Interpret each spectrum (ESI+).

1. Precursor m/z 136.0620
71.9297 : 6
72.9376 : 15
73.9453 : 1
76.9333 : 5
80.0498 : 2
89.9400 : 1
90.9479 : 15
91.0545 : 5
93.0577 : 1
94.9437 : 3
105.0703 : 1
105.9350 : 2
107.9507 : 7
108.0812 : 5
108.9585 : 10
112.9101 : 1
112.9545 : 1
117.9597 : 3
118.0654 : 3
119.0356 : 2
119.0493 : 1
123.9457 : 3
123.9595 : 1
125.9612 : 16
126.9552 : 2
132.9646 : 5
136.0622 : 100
Tentative composition C5H6N5+. It comes off at 172 s.

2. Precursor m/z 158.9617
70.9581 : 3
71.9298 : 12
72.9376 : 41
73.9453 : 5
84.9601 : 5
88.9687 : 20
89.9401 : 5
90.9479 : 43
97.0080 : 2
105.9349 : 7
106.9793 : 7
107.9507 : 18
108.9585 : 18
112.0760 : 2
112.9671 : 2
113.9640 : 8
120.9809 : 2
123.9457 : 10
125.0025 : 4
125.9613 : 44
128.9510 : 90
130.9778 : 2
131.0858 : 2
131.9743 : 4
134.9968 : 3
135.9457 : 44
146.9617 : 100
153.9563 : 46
Likely inorganic or metal-containing ion. Confidence 0.80. It comes off at 173 s.

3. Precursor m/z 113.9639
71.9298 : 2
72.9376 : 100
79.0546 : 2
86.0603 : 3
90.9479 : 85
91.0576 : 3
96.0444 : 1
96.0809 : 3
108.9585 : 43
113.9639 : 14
Likely iron adduct ion: FeC2H4NO+. Confidence 0.97. It comes off at 173 s.

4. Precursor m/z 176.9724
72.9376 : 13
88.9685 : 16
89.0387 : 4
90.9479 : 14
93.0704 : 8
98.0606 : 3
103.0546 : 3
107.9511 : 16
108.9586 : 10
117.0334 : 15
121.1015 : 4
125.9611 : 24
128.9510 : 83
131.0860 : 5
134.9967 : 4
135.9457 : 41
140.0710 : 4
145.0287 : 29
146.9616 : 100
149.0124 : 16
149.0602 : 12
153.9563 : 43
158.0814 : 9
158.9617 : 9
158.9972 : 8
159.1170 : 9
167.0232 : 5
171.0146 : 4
Likely iron adduct ion: FeC4H6N2ONa+. Confidence 0.93. It comes off at 173 s.

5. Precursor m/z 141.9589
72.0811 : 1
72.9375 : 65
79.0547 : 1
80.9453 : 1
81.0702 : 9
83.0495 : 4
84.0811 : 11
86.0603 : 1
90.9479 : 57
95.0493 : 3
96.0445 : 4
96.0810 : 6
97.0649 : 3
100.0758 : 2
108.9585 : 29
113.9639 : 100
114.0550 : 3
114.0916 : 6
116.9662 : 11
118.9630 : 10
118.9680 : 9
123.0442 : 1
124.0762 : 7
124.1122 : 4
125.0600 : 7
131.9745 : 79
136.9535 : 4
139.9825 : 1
Likely inorganic or metal-containing ion. Confidence 0.80. It comes off at 174 s.

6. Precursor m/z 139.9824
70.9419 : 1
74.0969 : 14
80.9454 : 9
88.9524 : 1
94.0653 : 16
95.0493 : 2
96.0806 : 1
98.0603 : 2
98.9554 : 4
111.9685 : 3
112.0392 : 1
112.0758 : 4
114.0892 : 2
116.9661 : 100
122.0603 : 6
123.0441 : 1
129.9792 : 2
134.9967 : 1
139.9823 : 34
Likely inorganic or metal-containing ion. This scan alone may not settle the call. Confidence 0.78. It comes off at 174 s.

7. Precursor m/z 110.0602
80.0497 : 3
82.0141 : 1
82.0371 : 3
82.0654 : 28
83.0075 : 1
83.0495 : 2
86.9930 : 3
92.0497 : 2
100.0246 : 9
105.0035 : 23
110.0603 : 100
Composition C6H8NO+; not identified further. It comes off at 174 s.

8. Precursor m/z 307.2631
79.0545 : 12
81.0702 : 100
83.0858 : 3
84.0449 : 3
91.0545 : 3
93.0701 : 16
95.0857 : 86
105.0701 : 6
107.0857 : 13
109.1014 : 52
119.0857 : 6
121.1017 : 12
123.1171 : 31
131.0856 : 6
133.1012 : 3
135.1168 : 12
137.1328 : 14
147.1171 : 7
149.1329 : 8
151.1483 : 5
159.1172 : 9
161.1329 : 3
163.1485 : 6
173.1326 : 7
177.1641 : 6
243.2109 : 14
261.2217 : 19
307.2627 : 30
Ion C20H35O2+, likely [M+H]+ of C20H34O2; structure open. Class: Fatty Acyls. Confidence 0.97. It comes off at 175 s.
Annotated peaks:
- 307.2627 C20H35O2+ (precursor)
- 261.2217 C18H29O+ (C2H6O lost)
- 243.2109 C18H27+ (C2H8O2 lost)
- 177.1641 C13H21+
- 163.1485 C12H19+
- 159.1172 C12H15+
- 151.1483 C11H19+
- 149.1329 C11H17+
- 147.1171 C11H15+
- 137.1328 C10H17+
- 135.1168 C10H15+
- 131.0856 C10H11+
- 123.1171 C9H15+
- 121.1017 C9H13+
- 119.0857 C9H11+
- 109.1014 C8H13+
- 107.0857 C8H11+
- 105.0701 C8H9+
- 95.0857 C7H11+
- 93.0701 C7H9+
- 81.0702 C6H9+
- 79.0545 C6H7+

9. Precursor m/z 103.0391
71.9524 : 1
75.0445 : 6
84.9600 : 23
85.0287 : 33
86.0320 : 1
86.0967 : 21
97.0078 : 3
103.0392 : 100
Losses from the precursor: H2O to 85.0287, CO to 75.0445. Small ions: 85.0287 C4H5O2+, 75.0445 C3H7O2+. No formula scored well. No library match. It comes off at 176 s.

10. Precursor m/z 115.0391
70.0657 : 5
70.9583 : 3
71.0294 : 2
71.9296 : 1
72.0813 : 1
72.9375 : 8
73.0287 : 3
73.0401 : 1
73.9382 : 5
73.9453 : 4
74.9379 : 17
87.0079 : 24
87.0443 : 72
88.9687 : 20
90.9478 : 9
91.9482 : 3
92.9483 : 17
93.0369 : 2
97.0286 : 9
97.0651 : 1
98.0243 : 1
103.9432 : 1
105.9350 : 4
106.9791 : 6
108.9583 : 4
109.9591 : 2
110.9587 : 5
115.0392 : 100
Ion C5H7O3+, likely [M+H]+ of C5H6O3; structure open. Confidence 0.86. It comes off at 176 s.
Structure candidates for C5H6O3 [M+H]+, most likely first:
- 4-hydroxy-2,3-dihydropyran-6-one, O=C1C=C(O)CCO1: 12%
- 2,3-dihydro-1,4-dioxepin-5-one, O=C1C=COCCO1: 6%
- CC1=C(O)C(=O)CO1: 5%
- something else: 77%
Annotated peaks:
- 115.0392 C5H7O3+ (precursor)
- 97.0286 C5H5O2+ (H2O lost)
- 87.0443 C4H7O2+ (CO lost)
- 87.0079 C3H3O3+ (C2H4 lost)
- 73.0287 C3H5O2+ (C2H2O lost)

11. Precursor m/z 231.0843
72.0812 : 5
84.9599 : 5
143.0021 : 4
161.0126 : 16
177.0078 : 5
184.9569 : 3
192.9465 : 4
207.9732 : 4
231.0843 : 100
Tentative composition C8H16NaO6+. This ion alone may not settle the call. It comes off at 177 s.

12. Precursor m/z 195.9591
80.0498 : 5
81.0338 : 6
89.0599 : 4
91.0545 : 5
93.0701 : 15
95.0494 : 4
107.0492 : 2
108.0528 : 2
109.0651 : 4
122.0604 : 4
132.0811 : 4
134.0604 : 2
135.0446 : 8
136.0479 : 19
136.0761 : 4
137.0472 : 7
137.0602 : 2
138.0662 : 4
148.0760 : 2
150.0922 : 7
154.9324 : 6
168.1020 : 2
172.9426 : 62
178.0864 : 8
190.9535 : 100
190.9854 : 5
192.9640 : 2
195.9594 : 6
No formula scored well. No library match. It comes off at 177 s.

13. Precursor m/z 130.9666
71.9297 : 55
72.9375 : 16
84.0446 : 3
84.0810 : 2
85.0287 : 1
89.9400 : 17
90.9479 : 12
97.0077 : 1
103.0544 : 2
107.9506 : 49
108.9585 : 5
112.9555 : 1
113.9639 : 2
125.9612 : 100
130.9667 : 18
Likely inorganic or metal-containing ion. Confidence 0.80. It comes off at 178 s.

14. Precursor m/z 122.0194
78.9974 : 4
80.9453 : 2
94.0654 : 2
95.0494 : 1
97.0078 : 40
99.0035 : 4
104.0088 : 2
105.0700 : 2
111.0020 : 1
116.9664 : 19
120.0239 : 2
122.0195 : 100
No formula scored well. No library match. It comes off at 179 s.

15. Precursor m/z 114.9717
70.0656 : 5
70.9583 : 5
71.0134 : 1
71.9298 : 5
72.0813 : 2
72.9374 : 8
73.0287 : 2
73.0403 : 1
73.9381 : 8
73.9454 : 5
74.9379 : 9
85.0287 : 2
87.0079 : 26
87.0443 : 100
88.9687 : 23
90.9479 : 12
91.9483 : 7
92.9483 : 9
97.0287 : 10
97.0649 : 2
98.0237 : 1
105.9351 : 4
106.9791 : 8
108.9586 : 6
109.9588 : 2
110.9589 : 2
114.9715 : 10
Likely inorganic or metal-containing ion. Confidence 0.80. It comes off at 179 s.

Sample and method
Mass spectrometer: Q Exactive
Study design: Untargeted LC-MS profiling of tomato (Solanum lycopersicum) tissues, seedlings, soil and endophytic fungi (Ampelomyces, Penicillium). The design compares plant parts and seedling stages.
Run type: blank
Method: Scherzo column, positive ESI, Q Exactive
Project: Tomato Endophyte Positive Mode
